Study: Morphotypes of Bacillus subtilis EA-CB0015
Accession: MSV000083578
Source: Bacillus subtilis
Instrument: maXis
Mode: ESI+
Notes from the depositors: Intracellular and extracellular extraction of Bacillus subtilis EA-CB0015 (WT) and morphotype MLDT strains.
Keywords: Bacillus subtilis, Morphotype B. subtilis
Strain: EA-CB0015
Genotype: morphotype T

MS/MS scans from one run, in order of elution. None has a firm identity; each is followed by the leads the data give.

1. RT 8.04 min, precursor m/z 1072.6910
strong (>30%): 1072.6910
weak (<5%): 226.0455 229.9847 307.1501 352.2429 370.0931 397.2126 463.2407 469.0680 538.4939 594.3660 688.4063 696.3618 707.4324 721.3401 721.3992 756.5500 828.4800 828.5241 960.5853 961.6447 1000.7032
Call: C54H95N7NaO13+; most likely C54H95N7O13 as [M+Na]+. No structure assigned. This scan alone may not settle the call. Confidence 0.72.

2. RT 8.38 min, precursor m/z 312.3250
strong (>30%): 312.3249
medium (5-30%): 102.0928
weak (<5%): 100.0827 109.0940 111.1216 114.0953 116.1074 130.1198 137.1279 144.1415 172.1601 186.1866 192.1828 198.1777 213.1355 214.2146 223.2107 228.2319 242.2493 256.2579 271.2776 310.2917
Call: Tentatively N-octyldodecanamide, CCCCCCCCCCCC(=O)NCCCCCCCC or a related isomer (C20H41NO, [M+H]+). Class: Fatty Acyls. Confidence 0.51.
Peaks:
- 312.3249 = precursor
- 242.2493 = C15H32NO+
- 228.2319 = C14H30NO+
- 186.1866 = C11H24NO+
- 116.1074 = C6H14NO+
- 102.0928 = C5H12NO+

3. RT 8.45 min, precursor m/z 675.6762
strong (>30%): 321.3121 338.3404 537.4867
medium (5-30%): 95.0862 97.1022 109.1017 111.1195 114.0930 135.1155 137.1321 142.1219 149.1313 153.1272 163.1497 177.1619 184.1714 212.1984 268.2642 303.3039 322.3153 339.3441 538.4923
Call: Ion formula C44H87N2O2+; adduct and structure open. This scan alone may not settle the call. Confidence 0.95.
Peaks:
- 338.3404 = C22H44NO+
- 268.2642 = C17H34NO+
- 184.1714 = C11H22NO+
- 177.1619 = C8H21N2O2+
- 163.1497 = C12H19+
- 153.1272 = C10H17O+
- 142.1219 = C8H16NO+
- 137.1321 = C10H17+
- 114.0930 = C6H12NO+
- 109.1017 = C8H13+
- 97.1022 = C7H13+
- 95.0862 = C7H11+

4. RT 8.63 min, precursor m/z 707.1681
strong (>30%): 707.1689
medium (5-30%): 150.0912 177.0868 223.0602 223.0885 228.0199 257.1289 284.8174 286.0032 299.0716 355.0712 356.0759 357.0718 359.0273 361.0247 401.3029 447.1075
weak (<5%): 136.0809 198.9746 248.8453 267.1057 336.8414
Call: Reads as siloxane background ion. This scan alone may not settle the call. Confidence 0.93.

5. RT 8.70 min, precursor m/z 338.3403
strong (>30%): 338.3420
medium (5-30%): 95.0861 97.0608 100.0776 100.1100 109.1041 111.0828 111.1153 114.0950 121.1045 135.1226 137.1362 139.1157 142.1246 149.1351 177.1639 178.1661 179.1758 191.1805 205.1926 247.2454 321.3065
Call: Best ion formula, uncertain: C22H44NO+. The call may need more than this one scan.

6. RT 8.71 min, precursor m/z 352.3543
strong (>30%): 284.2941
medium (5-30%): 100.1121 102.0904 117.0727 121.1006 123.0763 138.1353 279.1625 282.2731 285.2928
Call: Best ion formula, uncertain: C23H46NO+. Confidence 0.63.
Peaks:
- 284.2941 = C18H38NO+
- 121.1006 = C9H13+
- 102.0904 = C5H12NO+
- 100.1121 = C6H14N+
Candidates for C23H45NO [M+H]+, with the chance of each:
- N-(3-methylbut-3-enyl)octadecanamide, C=C(C)CCNC(=O)CCCCCCCCCCCCCCCCC: 0.11
- other: 0.89

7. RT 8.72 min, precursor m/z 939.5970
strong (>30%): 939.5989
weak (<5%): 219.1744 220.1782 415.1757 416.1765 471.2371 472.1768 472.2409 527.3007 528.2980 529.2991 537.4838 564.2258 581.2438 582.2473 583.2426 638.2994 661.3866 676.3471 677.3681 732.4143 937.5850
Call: [M+Na]+ of C56H84O10; best candidate, uncertain: CC(C)(C)c1cc(CCC(=O)OCC(CO)(COC(=O)CCc2cc(C(C)(C)C)c(O)c(C(C)(C)C)c2)COC(=O)CCc2cc(C(C)(C)C)c(O)c(C(C)(C)C)c2)cc(C(C)(C)C)c1O. This ion alone may not settle the call. Confidence 0.68.
Peaks:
- 939.5989 = precursor
- 661.3866 = C42H54NaO5+
- 581.2438 = C32H37O10+
- 537.4838 = C32H66NaO4+

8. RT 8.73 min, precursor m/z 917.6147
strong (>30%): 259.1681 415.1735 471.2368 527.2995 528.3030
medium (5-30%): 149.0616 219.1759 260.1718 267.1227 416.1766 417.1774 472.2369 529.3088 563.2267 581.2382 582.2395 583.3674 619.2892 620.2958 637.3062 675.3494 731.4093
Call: Likely CC(C)(C)c1cc(CCC(=O)OCC(CO)(COC(=O)CCc2cc(C(C)(C)C)c(O)c(C(C)(C)C)c2)COC(=O)CCc2cc(C(C)(C)C)c(O)c(C(C)(C)C)c2)cc(C(C)(C)C)c1O (C56H84O10, [M+H]+). Confidence 0.72.
Peaks:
- 675.3494 = C40H51O9+
- 637.3062 = C36H45O10+
- 619.2892 = C36H43O9+
- 583.3674 = C35H51O7+
- 581.2382 = C32H37O10+
- 563.2267 = C32H35O9+
- 527.2995 = C31H43O7+
- 267.1227 = C14H19O5+
- 259.1681 = C17H23O2+
- 219.1759 = C15H23O+ (*Cc1cc(C(C)(C)C)c(O)c(C(C)(C)C)c1)
Candidates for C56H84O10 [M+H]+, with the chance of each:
- CC(C)(C)c1cc(CCC(=O)OCC(CO)(COC(=O)CCc2cc(C(C)(C)C)c(O)c(C(C)(C)C)c2)COC(=O)CCc2cc(C(C)(C)C)c(O)c(C(C)(C)C)c2)cc(C(C)(C)C)c1O: 0.72
- other: 0.28

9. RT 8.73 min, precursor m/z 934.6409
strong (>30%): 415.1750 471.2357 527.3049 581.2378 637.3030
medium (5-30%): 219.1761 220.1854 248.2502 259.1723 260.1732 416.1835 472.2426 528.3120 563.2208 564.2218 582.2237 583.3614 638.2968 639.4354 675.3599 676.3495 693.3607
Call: Best ion formula, uncertain: C56H88NO10+. This scan alone may not settle the call. Confidence 0.86.
Peaks:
- 693.3607 = C40H53O10+
- 638.2968 = C35H44NO10+
- 637.3030 = C36H45O10+
- 583.3614 = C35H51O7+
- 581.2378 = C32H37O10+
- 528.3120 = C34H42NO4+
- 415.1750 = C23H27O7+
- 259.1723 = C17H23O2+
- 219.1761 = C15H23O+

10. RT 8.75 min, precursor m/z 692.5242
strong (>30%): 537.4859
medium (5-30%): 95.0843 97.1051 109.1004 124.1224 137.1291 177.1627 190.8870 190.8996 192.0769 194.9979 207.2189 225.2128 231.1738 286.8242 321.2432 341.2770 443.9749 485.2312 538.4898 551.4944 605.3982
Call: Best ion formula, uncertain: C37H75NO8P+. Class: Glycerophospholipids. Confidence 0.69.
Peaks:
- 321.2432 = C20H33O3+
- 231.1738 = C16H23O+
- 177.1627 = C13H21+
- 109.1004 = C8H13+

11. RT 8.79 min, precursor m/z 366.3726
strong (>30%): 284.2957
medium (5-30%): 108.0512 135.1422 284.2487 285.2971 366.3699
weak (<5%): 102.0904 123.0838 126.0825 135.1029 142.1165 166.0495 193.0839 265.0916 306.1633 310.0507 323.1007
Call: C24H48NO+; most likely C24H47NO as [M+H]+. No structure assigned. This scan alone may not settle the call. Confidence 0.84.
Peaks:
- 366.3699 = precursor
- 284.2957 = C18H38NO+
- 102.0904 = C5H12NO+
Candidates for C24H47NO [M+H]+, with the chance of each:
- N-cyclohexyloctadecanamide, CCCCCCCCCCCCCCCCCC(=O)NC1CCCCC1: 0.23
- other: 0.77

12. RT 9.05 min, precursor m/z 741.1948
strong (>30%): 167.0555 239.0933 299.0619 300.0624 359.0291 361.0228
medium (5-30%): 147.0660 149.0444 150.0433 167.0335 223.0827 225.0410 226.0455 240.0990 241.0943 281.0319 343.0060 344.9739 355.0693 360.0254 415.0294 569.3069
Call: Reads as siloxane background ion. This scan alone may not settle the call. Confidence 0.93.

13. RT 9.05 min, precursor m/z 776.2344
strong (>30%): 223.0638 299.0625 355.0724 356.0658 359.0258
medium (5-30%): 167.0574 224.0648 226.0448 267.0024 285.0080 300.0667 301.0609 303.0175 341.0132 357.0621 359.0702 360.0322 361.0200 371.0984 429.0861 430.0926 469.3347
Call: Reads as siloxane background ion. Confidence 0.95.

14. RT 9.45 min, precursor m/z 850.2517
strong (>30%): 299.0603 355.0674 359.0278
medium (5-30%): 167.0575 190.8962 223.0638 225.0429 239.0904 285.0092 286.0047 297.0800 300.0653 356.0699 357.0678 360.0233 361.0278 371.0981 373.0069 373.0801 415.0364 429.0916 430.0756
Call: Reads as siloxane background ion. Confidence 0.95.

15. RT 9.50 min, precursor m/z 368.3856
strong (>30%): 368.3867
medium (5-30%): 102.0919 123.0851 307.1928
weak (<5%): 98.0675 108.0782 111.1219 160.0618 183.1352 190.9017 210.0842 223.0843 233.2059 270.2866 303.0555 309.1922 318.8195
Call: Best ion formula, uncertain: C24H50NO+. This scan alone may not settle the call.

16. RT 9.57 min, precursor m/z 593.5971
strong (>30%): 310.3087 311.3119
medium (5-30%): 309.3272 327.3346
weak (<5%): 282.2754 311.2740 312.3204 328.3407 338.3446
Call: Tentatively CCCCCCCCCCCCCCCCCC(=O)NCCNC(=O)CCCCCCCCCCCCCCCCC or a related isomer (C38H76N2O2, [M+H]+). This scan alone may not settle the call. Confidence 0.61.
Peaks:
- 310.3087 = C20H40NO+
- 309.3272 = C20H41N2+
Candidates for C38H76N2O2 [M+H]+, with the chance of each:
- CCCCCCCCCCCCCCCCCC(=O)NCCNC(=O)CCCCCCCCCCCCCCCCC: 0.61
- N-(2-aminoethyl)-N-octadecanoyloctadecanamide, CCCCCCCCCCCCCCCCCC(=O)N(CCN)C(=O)CCCCCCCCCCCCCCCCC: 0.04
- other: 0.35

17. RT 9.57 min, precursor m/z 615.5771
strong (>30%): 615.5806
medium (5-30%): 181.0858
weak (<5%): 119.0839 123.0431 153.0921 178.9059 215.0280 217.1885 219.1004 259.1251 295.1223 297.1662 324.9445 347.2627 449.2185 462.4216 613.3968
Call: Ion formula C38H76N2NaO2+; adduct and structure open. This ion alone may not settle the call.

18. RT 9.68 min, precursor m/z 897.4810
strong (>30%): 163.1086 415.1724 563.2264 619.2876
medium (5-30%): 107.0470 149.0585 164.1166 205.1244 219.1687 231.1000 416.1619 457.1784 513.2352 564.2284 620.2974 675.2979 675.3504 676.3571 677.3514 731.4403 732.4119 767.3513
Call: Best ion formula, uncertain: C53H69O12+. Confidence 0.57.
Peaks:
- 767.3513 = C45H51O11+
- 731.4403 = C41H63O11+
- 675.3504 = C40H51O9+
- 619.2876 = C36H43O9+
- 563.2264 = C32H35O9+
- 513.2352 = C25H37O11+
- 457.1784 = C32H25O3+
- 415.1724 = C30H23O2+
- 205.1244 = C13H17O2+
Candidates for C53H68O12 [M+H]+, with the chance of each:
- CC(C)(C)c1cc(CCC(=O)OCC(COC(=O)CCc2ccc(O)cc2)(COC(=O)CCc2ccc(O)cc2)COC(=O)CCc2cc(C(C)(C)C)c(O)c(C(C)(C)C)c2)ccc1O (in silico): 0.14
- other: 0.86

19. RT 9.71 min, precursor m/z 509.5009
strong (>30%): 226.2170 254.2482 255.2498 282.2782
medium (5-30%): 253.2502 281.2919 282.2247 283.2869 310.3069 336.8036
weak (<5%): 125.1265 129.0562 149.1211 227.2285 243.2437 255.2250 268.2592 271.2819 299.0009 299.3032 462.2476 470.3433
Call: C32H65N2O2+; most likely C32H64N2O2 as [M+H]+. No structure assigned. This scan alone may not settle the call. Confidence 0.83.
Peaks:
- 282.2782 = C18H36NO+
- 254.2482 = C16H32NO+
- 243.2437 = C14H31N2O+
- 226.2170 = C14H28NO+
Candidates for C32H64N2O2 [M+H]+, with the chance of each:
- N-[2-(tetradecanoylamino)ethyl]hexadecanamide, CCCCCCCCCCCCCCCC(=O)NCCNC(=O)CCCCCCCCCCCCC: 0.38
- other: 0.62

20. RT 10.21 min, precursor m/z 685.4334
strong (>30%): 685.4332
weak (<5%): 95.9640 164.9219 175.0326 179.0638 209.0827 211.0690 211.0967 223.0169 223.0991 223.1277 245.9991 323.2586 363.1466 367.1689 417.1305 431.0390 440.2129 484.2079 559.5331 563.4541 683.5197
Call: Best ion formula, uncertain: C42H63NaO4P+. This ion alone may not settle the call.

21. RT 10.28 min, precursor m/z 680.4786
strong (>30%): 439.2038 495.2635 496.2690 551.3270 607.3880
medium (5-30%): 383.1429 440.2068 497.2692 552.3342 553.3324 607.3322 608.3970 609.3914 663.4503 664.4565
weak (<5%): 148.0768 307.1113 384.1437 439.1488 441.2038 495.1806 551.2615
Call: Likely Tris(2,4-di-tert-butylphenyl)phosphate, CC(C)(C)c1ccc(OP(=O)(Oc2ccc(C(C)(C)C)cc2C(C)(C)C)Oc2ccc(C(C)(C)C)cc2C(C)(C)C)c(C(C)(C)C)c1 (C42H63O4P, [M+NH4]+). Class: Organic phosphoric acids and derivatives. Confidence 0.79.
Peaks:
- 663.4503 = C42H64O4P+
- 607.3880 = C38H56O4P+
- 551.3270 = C34H48O4P+
- 495.2635 = C30H40O4P+
- 439.2038 = C26H32O4P+
- 383.1429 = C22H24O4P+
Candidates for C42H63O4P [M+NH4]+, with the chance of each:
- Tris(2,4-di-tert-butylphenyl)phosphate, CC(C)(C)c1ccc(OP(=O)(Oc2ccc(C(C)(C)C)cc2C(C)(C)C)Oc2ccc(C(C)(C)C)cc2C(C)(C)C)c(C(C)(C)C)c1: 0.79
- other: 0.21

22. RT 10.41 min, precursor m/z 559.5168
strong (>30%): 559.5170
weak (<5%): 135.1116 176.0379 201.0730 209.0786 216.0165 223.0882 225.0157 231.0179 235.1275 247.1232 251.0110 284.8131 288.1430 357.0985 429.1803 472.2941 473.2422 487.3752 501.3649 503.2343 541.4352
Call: Ion formula C34H68N2NaO2+; adduct and structure open. This ion alone may not settle the call.
